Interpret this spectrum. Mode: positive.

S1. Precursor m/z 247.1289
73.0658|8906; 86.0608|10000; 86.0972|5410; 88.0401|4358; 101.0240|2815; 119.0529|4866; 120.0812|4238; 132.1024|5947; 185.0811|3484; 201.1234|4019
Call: [M+H]+ of C10H18N2O5; a weak lead is aspartylleucine, CC(C)CC(NC(=O)C(N)CC(=O)O)C(=O)O or something close to it. Class: Carboxylic acids and derivatives. Confidence 0.51. RT = 1.9 min.
Assigned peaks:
  73.0658 = C4H9O+
  86.0608 = C4H8NO+
  86.0972 = C5H12N+
  88.0401 = C3H6NO2+
  101.0240 = C4H5O3+
  120.0812 = C8H10N+
  132.1024 = C6H14NO2+
  185.0811 = C9H13O4+ (CH6N2O lost)
  201.1234 = C9H17N2O3+ (CH2O2 lost)
Chance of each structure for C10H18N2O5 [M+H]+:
  20% aspartylleucine, CC(C)CC(NC(=O)C(N)CC(=O)O)C(=O)O
  18% Asp-Ile, CCC(C)C(NC(=O)C(N)CC(=O)O)C(=O)O
  62% other

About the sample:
Organism: Fusarium fujikuroi
Instrument: Q Exactive
Study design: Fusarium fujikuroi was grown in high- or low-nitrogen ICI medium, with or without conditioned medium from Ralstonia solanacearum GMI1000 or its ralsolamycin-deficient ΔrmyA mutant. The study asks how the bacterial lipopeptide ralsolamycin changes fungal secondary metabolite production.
Run details: treatment: conditioned medium of R. solanacearum GMI1000 (ralsolamycin producer); material: culture extract; medium: high-nitrogen ICI medium (60 mM NH4NO3)
Data set: Fusarium
